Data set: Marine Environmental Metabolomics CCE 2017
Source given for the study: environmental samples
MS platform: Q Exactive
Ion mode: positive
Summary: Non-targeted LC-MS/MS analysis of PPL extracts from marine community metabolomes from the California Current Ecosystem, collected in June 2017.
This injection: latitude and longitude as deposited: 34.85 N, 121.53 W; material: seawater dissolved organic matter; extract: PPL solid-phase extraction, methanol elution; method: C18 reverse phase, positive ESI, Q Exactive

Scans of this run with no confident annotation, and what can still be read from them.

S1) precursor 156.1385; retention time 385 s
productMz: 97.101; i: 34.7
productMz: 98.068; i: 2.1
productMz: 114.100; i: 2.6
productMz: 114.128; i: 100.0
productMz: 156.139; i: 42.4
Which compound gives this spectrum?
Low-mass fragments fit 114.128 C7H16N+, 97.101 C7H13+. No confident formula. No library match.

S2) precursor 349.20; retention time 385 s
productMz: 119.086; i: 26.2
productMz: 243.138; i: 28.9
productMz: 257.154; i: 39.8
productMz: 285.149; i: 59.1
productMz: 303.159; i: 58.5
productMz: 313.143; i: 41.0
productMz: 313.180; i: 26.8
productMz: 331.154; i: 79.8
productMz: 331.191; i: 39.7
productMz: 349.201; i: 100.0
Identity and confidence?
Low-mass fragments fit 119.086 C9H11+. No confident formula. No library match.

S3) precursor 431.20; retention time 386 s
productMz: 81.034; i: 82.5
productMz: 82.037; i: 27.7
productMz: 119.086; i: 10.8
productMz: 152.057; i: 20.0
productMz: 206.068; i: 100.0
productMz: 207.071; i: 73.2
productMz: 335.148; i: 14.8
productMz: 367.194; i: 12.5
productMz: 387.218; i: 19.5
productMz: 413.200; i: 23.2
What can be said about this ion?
Low-mass fragments fit 119.086 C9H11+, 81.034 C5H5O+. No confident formula. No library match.

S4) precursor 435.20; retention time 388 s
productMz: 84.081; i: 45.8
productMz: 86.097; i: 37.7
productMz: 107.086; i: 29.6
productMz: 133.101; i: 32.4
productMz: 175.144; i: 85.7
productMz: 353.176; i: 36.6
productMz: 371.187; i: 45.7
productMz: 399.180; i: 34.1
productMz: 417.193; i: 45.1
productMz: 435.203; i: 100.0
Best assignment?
Low-mass fragments fit 107.086 C8H11+, 86.097 C5H12N+, 84.081 C5H10N+. Possible markers: 86.097 (leucine or isoleucine immonium), 84.081 (lysine or pipecolate immonium). No confident formula. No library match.

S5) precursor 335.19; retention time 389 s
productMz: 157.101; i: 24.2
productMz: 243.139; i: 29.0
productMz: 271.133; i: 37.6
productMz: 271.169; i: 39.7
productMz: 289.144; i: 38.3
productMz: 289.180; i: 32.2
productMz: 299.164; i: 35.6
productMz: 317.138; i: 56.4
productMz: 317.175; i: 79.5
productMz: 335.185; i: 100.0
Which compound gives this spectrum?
Likely calcium adduct ion: CaC18H31O3+. Confidence 0.65.

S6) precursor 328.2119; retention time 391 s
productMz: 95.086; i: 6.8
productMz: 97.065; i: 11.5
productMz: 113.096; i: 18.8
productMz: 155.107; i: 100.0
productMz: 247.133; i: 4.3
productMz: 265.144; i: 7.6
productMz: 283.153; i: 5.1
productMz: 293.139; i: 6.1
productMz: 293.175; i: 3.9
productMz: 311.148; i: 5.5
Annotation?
Low-mass fragments fit 155.107 C9H15O2+, 113.096 C7H13O+, 97.065 C6H9O+, 95.086 C7H11+. No confident formula. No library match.

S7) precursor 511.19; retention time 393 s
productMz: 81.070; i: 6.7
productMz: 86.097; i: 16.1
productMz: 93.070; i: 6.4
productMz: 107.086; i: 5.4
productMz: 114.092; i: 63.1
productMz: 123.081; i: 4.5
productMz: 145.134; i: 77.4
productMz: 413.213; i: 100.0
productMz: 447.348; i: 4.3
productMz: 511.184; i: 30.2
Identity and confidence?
Low-mass fragments fit 145.134 C7H17N2O+, 114.092 C6H12NO+, 107.086 C8H11+, 93.070 C7H9+, 86.097 C5H12N+, 81.070 C6H9+. Possible markers: 86.097 (leucine or isoleucine immonium). No confident formula. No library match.

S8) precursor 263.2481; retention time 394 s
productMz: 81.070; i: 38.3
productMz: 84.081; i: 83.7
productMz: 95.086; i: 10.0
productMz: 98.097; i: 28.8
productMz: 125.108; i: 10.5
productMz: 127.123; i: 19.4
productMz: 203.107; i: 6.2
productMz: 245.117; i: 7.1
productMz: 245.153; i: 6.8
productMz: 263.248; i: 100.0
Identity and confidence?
Low-mass fragments fit 127.123 C7H15N2+, 125.108 C7H13N2+, 98.097 C6H12N+, 95.086 C7H11+, 84.081 C5H10N+, 81.070 C6H9+. Possible markers: 84.081 (lysine or pipecolate immonium). No confident formula. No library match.

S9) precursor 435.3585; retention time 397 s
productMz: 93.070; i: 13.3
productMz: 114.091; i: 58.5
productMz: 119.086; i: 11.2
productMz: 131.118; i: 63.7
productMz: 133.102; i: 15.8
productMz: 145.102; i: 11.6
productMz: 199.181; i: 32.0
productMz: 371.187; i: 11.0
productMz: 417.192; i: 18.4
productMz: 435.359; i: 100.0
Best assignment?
Low-mass fragments fit 131.118 C6H15N2O+, 119.086 C9H11+, 114.091 C6H12NO+, 93.070 C7H9+. No confident formula. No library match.

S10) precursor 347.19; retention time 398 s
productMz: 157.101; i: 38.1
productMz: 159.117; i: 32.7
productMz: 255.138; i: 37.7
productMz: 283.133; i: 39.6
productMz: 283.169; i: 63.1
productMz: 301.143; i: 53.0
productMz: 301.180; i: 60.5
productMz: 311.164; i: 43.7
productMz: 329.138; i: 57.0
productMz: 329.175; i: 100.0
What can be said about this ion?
No confident formula. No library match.

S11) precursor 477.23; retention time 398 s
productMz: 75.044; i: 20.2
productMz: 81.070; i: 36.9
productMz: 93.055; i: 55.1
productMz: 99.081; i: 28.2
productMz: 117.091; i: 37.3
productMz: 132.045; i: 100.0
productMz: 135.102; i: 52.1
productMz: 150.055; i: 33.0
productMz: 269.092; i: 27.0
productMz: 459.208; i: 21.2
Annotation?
Low-mass fragments fit 135.102 C6H15O3+, 117.091 C6H13O2+, 99.081 C6H11O+, 93.055 C3H9O3+, 81.070 C6H9+, 75.044 C3H7O2+. No confident formula. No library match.

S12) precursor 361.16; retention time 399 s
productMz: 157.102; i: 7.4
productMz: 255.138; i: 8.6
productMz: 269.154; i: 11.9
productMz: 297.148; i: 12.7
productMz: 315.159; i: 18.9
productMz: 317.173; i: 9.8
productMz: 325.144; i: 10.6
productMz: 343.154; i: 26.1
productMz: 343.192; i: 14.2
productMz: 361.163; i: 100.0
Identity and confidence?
Likely calcium adduct ion: CaC15H31NO4S+. Confidence 0.56.

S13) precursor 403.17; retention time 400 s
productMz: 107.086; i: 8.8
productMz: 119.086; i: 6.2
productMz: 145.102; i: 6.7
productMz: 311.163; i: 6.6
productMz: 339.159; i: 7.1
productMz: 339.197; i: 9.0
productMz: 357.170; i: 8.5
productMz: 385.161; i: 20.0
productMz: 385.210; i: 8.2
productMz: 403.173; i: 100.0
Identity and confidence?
Low-mass fragments fit 119.086 C9H11+, 107.086 C8H11+. No confident formula. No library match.

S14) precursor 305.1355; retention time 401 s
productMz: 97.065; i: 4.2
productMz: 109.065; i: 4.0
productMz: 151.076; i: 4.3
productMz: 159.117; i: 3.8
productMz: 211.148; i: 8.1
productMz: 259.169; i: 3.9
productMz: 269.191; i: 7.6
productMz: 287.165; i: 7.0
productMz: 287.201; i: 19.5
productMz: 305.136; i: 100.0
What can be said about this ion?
Low-mass fragments fit 151.076 C9H11O2+, 109.065 C7H9O+, 97.065 C6H9O+. No confident formula. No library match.

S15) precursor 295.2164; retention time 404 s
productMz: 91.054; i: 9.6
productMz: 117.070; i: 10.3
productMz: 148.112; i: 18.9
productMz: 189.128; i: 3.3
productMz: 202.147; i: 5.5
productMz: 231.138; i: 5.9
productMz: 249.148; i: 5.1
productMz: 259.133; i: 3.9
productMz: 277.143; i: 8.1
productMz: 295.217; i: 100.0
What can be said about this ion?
Possibly a dimer of the ion at 148.112. Low-mass fragments fit 148.112 C10H14N+, 117.070 C9H9+, 91.054 C7H7+. Possible markers: 91.054 (benzyl or tropylium). No confident formula. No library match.

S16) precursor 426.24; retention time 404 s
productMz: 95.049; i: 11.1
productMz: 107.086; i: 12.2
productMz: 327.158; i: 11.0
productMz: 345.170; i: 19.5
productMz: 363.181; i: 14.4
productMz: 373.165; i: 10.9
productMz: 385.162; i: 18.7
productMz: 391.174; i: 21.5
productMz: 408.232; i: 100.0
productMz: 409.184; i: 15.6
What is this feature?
Low-mass fragments fit 107.086 C8H11+, 95.049 C6H7O+. No confident formula. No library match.

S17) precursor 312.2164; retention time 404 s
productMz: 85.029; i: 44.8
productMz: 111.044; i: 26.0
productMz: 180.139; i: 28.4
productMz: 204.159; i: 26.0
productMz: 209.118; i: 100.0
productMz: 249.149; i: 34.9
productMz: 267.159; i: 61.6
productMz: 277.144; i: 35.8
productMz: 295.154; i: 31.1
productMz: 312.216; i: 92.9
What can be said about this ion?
Low-mass fragments fit 111.044 C6H7O2+, 85.029 C4H5O2+. No confident formula. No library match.

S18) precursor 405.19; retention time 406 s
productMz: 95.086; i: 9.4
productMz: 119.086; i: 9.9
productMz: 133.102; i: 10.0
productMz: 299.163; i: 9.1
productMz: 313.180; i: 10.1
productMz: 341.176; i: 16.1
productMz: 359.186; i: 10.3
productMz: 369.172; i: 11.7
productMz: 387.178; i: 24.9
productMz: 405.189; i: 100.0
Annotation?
Low-mass fragments fit 119.086 C9H11+, 95.086 C7H11+. No confident formula. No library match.

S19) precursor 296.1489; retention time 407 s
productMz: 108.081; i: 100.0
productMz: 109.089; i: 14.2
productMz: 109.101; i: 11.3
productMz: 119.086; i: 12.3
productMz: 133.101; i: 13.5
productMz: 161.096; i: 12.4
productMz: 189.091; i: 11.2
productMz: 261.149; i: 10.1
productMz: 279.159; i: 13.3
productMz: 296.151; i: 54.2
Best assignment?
Low-mass fragments fit 119.086 C9H11+, 109.101 C8H13+, 108.081 C7H10N+. No confident formula. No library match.

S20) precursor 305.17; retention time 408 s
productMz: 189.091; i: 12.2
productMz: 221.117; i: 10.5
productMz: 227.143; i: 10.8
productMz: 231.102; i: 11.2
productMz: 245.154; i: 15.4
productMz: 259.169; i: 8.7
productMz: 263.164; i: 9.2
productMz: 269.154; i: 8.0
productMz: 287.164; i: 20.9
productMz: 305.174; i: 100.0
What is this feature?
Likely calcium adduct ion: CaC13H31NO2S+. Confidence 0.54.

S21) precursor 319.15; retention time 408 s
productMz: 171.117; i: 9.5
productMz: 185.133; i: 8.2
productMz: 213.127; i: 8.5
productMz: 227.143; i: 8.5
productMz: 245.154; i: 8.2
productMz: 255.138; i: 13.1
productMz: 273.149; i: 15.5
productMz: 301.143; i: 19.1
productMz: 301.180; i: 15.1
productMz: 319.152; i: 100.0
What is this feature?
No confident formula. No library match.

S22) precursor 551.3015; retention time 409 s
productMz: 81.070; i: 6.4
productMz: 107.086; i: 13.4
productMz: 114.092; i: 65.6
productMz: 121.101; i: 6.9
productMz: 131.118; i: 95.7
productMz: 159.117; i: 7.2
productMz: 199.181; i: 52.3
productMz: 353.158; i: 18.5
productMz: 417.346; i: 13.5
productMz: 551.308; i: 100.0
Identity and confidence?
Low-mass fragments fit 131.118 C6H15N2O+, 114.092 C6H12NO+, 107.086 C8H11+, 81.070 C6H9+. No confident formula. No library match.

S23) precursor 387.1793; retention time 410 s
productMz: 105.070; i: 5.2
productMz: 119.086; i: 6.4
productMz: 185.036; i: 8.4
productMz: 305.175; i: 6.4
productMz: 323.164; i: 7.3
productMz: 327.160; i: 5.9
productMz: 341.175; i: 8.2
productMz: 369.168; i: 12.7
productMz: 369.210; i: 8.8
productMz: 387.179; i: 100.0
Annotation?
Low-mass fragments fit 119.086 C9H11+, 105.070 C8H9+. No confident formula. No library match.

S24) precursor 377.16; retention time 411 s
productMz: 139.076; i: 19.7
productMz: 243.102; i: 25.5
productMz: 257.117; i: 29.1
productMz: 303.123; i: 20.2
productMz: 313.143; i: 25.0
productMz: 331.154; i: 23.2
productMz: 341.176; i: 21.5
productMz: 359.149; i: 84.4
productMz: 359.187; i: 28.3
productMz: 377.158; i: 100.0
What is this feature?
No confident formula. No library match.

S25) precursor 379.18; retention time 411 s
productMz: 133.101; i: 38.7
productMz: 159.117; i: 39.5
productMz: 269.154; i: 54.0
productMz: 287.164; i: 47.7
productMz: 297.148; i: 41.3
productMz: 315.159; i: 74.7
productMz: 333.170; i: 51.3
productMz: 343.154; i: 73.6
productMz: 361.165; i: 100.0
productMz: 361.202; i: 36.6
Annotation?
Likely calcium adduct ion: CaC16H34NO4Cl+. Confidence 0.54.

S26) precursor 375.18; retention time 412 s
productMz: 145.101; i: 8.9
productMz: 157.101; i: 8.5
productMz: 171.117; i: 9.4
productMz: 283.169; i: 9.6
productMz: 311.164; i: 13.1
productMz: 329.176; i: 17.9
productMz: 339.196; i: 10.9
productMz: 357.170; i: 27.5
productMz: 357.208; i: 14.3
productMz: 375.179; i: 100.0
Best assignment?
Low-mass fragments fit 171.117 C13H15+. No confident formula. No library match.

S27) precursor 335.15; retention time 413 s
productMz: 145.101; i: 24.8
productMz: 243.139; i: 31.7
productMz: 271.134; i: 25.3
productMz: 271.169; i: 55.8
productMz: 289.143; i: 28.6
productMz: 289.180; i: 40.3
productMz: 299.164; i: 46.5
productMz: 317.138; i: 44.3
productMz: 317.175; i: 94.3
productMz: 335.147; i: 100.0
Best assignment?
No confident formula. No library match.

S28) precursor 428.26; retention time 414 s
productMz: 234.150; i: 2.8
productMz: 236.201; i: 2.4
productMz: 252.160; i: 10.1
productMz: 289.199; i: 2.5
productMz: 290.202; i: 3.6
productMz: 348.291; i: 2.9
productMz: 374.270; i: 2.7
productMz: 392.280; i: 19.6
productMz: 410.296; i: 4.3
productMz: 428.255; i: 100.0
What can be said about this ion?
No confident formula. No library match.

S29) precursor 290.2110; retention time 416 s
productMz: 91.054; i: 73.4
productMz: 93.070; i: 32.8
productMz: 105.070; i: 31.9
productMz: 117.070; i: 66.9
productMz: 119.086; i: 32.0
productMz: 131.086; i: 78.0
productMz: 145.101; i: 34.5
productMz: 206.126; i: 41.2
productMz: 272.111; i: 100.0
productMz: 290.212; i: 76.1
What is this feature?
Low-mass fragments fit 131.086 C10H11+, 119.086 C9H11+, 117.070 C9H9+, 105.070 C8H9+, 93.070 C7H9+, 91.054 C7H7+. Possible markers: 91.054 (benzyl or tropylium). No confident formula. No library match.

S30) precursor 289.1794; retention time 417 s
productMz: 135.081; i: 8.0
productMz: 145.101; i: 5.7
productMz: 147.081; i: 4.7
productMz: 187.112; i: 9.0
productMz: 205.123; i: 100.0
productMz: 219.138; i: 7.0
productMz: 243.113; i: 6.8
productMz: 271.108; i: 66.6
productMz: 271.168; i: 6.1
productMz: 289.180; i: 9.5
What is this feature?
Low-mass fragments fit 135.081 C9H11O+. No confident formula. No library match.
